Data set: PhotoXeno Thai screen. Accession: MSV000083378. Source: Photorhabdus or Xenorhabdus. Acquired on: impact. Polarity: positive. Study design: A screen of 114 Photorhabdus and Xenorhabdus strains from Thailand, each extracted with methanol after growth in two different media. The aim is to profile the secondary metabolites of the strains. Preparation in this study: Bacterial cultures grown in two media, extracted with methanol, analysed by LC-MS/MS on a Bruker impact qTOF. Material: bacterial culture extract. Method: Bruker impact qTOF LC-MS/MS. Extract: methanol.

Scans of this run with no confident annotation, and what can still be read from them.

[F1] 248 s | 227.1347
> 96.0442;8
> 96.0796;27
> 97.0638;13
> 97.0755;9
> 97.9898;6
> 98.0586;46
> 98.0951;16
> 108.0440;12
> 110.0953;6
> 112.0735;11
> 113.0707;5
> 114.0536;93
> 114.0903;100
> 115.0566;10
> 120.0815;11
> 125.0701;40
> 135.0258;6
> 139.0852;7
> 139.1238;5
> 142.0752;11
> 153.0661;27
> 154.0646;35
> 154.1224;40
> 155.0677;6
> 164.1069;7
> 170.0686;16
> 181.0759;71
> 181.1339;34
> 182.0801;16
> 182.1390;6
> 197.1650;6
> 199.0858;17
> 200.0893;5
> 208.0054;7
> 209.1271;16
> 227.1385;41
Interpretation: Likely formula C11H18N2O3 ([M+H]+, ion C11H19N2O3+). Estimated probability 0.80.
Peak formulas, by exact mass: m/z 96.0442 C5H6NO+ | m/z 96.0796 C6H10N+ | m/z 97.0638 C6H9O+ | m/z 97.0755 C5H9N2+ | m/z 98.0586 C5H8NO+ | m/z 98.0951 C6H12N+ | m/z 108.0440 C6H6NO+ | m/z 110.0953 C7H12N+ | m/z 112.0735 C6H10NO+ | m/z 113.0707 C5H9N2O+ | m/z 114.0536 C5H8NO2+ | m/z 114.0903 C6H12NO+ | m/z 120.0815 C8H10N+ | m/z 125.0701 C6H9N2O+ | m/z 139.0852 C7H11N2O+ (loss of C4H8O2) | m/z 139.1238 C8H15N2+ (loss of C3H4O3) | m/z 153.0661 C7H9N2O2+ (loss of C4H10O) | m/z 154.1224 C9H16NO+ (loss of C2H3NO2) | m/z 164.1069 C10H14NO+ (loss of CH5NO2) | m/z 181.1339 C10H17N2O+ (loss of CH2O2) | m/z 209.1271 C11H17N2O2+ (loss of H2O) | m/z 227.1385 C11H19N2O3+ precursor

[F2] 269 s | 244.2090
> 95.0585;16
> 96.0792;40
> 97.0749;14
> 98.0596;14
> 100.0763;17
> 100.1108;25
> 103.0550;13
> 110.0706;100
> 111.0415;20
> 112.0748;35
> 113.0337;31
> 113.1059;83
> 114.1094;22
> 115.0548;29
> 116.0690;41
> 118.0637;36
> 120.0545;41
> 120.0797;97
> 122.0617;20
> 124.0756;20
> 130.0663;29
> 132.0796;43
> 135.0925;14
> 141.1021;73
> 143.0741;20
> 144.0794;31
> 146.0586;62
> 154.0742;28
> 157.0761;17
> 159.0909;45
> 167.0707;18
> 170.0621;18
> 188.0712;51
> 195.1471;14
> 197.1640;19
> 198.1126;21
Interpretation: Fragments with one fitting formula: 113.1059 C6H13N2+, 100.1108 C6H14N+. No confident formula. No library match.

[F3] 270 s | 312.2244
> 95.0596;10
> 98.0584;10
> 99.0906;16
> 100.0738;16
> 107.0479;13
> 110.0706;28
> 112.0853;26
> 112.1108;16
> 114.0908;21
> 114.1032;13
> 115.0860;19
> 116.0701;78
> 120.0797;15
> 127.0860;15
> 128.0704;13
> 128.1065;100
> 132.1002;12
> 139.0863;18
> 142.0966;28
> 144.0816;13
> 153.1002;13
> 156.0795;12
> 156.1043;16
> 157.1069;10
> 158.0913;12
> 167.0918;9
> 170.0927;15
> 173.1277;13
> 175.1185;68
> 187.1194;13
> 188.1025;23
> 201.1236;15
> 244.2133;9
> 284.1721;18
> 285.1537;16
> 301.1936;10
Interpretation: Fragments with one fitting formula: 116.0701 C5H10NO2+, 115.0860 C5H11N2O+, 112.1108 C7H14N+, 99.0906 C5H11N2+. Formula candidates: C16H30N3O3+, score 0.11. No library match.

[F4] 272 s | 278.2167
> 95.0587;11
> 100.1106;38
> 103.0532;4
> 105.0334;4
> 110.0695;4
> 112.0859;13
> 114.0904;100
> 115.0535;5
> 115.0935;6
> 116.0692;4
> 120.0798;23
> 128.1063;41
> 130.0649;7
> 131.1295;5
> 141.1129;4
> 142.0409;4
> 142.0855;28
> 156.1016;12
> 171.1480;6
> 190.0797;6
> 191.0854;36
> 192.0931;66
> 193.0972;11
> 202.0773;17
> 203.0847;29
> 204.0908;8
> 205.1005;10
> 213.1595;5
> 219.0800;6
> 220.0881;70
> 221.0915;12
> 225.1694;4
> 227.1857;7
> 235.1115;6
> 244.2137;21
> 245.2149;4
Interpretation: Fragments with one fitting formula: 131.1295 C5H15N4+, 100.1106 C6H14N+. No confident formula. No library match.

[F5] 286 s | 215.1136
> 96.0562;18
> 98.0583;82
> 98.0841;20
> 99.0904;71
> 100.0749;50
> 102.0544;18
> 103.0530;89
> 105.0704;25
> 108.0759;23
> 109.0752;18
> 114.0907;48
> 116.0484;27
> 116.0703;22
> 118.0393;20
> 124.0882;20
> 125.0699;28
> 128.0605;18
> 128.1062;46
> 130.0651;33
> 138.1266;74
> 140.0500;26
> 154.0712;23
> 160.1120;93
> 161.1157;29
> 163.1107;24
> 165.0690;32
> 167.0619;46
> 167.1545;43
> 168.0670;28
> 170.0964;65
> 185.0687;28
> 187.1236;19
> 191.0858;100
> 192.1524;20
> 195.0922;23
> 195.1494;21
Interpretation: Fragments with one fitting formula: 116.0703 C5H10NO2+, 102.0544 C4H8NO2+, 99.0904 C5H11N2+. No confident formula. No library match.

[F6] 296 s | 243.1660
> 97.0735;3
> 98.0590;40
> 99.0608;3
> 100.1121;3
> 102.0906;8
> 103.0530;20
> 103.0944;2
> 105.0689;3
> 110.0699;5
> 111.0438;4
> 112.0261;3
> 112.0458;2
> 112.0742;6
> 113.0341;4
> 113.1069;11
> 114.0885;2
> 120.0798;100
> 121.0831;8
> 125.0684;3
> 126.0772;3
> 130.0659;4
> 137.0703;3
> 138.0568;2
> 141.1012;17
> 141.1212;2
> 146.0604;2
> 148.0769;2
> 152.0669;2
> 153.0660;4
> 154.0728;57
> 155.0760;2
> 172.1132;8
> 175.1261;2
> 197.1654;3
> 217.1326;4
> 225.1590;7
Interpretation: Formula candidates: C12H23N2O3+, score 0.59. The first would be C12H22N2O3 as [M+H]+. Under C12H23N2O3+: main product ions: 225.1590 C12H21N2O2+, 141.1012 C7H13N2O+, 130.0659 C9H8N+, 120.0798 C8H10N+, 113.1069 C6H13N2+, 113.0341 C4H5N2O2+, 112.0742 C6H10NO+, 103.0530 C8H7+, 102.0906 C5H12NO+, 98.0590 C5H8NO+. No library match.

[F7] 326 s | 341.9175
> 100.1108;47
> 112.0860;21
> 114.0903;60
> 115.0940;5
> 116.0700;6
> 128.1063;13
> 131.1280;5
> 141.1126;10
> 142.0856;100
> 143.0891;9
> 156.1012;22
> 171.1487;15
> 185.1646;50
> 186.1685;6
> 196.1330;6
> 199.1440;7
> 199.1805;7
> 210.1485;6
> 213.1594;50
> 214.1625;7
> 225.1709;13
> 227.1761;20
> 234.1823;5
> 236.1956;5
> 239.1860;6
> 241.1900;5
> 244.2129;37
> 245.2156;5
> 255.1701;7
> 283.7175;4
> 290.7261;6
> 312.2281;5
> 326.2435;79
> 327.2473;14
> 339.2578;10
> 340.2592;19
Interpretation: Fragments with one fitting formula: 116.0700 C5H10NO2+, 100.1108 C6H14N+. No confident formula. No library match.

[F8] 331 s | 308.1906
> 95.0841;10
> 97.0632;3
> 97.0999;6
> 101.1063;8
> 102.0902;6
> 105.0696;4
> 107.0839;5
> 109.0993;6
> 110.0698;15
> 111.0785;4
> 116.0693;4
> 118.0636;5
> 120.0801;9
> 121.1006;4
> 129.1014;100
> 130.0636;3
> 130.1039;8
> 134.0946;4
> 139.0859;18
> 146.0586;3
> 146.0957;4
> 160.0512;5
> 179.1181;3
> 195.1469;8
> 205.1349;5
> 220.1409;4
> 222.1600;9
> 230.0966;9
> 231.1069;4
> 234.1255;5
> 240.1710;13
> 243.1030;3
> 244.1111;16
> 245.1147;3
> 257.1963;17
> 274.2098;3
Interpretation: Fragments with one fitting formula: 101.1063 C5H13N2+, 97.0999 C7H13+. No confident formula. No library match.

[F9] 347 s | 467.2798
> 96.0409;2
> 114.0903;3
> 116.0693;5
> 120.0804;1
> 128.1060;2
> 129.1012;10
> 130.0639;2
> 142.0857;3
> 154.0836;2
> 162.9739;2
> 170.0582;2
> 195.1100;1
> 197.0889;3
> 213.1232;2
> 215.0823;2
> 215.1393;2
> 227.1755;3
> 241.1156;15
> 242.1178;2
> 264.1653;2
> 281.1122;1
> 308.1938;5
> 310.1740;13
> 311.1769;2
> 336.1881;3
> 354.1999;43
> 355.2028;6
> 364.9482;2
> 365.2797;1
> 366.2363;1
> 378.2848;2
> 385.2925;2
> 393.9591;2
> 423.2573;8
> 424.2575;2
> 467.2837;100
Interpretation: Likely formula C21H40N4O6 ([M+Na]+, ion C21H40N4NaO6+). Another ion of the same compound would help confirm this. Estimated probability 0.78.
Peak formulas, by exact mass: m/z 96.0409 C3H7NNaO+ | m/z 114.0903 C6H12NO+ | m/z 116.0693 C5H10NO2+ | m/z 128.1060 C7H14NO+ | m/z 130.0639 C9H8N+ | m/z 142.0857 C7H12NO2+ | m/z 264.1653 C12H23N3NaO2+ | m/z 467.2837 C21H40N4NaO6+ precursor

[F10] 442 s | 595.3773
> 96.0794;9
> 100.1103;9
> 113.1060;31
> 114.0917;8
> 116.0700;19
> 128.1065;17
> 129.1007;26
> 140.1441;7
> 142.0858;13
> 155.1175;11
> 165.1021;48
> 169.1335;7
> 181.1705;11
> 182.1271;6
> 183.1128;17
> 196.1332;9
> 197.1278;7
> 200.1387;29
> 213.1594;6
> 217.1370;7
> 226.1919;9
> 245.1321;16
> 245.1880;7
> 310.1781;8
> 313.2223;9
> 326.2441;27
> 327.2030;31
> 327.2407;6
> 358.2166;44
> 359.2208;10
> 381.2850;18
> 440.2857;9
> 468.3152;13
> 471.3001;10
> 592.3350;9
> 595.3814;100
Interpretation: Fragments with one fitting formula: 140.1441 C9H18N+, 116.0700 C5H10NO2+, 113.1060 C6H13N2+, 100.1103 C6H14N+. No confident formula. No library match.

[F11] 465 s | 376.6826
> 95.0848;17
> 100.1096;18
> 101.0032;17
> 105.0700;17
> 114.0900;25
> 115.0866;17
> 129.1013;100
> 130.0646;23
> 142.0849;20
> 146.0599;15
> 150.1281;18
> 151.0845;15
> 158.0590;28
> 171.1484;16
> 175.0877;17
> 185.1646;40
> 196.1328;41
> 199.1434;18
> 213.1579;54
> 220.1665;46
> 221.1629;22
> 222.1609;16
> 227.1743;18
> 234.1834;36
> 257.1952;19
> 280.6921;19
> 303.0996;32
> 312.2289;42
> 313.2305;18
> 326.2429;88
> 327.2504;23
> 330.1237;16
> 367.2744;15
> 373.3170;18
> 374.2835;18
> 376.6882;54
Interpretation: Fragments with one fitting formula: 150.1281 C10H16N+, 115.0866 C5H11N2O+, 100.1096 C6H14N+. No confident formula. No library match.

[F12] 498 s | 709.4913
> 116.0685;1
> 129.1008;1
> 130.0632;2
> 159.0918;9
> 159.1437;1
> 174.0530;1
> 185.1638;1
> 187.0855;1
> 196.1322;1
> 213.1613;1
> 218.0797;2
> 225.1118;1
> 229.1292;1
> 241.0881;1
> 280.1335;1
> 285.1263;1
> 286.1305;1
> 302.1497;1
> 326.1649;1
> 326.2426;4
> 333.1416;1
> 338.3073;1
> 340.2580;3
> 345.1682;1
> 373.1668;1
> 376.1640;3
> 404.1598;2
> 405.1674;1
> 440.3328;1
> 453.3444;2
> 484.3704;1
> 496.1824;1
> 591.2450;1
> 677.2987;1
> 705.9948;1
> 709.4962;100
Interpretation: Likely formula C38H66N6O5 ([M+Na]+, ion C38H66N6NaO5+). Another ion of the same compound would help confirm this. Estimated probability 0.85.
Peak formulas, by exact mass: m/z 159.0918 C10H11N2+ | m/z 185.1638 C10H21N2O+ | m/z 187.0855 C11H11N2O+ | m/z 196.1322 C11H18NO2+ | m/z 241.0881 C7H14N4NaO4+ | m/z 338.3073 C21H40NO2+ | m/z 709.4962 C38H66N6NaO5+ precursor

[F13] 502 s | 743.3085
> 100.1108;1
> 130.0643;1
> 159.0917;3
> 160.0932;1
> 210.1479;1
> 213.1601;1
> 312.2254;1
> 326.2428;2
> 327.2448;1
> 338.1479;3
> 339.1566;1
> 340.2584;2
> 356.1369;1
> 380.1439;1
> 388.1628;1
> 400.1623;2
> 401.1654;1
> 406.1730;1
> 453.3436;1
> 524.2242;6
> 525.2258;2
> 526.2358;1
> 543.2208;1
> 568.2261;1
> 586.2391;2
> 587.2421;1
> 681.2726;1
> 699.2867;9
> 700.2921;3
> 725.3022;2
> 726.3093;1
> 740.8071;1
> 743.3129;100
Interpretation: Tentative composition C40H44N6NaO7+. Another ion of the same compound would help confirm this. Estimated probability 0.67.
Peak formulas, by exact mass: m/z 100.1108 C6H14N+ | m/z 130.0643 C9H8N+ | m/z 159.0917 C10H11N2+ | m/z 210.1479 C12H20NO2+ | m/z 725.3022 C40H42N6NaO6+ (loss of H2O) | m/z 743.3129 C40H44N6NaO7+ precursor

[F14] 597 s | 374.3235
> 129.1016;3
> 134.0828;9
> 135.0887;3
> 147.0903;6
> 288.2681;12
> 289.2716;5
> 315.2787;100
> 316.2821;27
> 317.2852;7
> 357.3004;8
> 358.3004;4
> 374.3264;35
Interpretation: Formula candidates: C21H44NO4+, score 0.78. The first would be C21H40O4 as [M+NH4]+. Under C21H44NO4+: assigned ions: 357.3004 C21H41O4+, 288.2681 C20H34N+. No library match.

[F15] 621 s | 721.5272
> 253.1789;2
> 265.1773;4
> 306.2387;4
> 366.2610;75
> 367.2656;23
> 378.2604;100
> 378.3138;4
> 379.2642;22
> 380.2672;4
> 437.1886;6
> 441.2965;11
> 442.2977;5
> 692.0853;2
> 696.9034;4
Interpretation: Formula candidates: C39H78O9P+, score 0.08. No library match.

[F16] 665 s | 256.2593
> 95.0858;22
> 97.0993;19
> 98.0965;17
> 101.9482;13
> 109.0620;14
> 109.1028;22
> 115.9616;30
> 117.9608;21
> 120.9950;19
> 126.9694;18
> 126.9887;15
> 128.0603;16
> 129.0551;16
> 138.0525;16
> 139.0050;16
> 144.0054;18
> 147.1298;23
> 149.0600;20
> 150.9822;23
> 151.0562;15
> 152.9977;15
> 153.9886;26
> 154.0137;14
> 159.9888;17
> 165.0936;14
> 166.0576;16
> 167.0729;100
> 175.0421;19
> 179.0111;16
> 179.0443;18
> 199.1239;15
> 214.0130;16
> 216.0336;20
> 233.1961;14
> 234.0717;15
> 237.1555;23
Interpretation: Fragments with one fitting formula: 97.0993 C7H13+. No confident formula. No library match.

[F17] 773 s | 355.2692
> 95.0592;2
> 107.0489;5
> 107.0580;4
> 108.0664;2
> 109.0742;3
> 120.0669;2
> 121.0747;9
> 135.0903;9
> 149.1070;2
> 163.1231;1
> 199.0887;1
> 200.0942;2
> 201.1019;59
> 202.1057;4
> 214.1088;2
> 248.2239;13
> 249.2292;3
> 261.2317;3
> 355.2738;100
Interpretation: Formula candidates: C23H35N2O+, score 0.15. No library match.
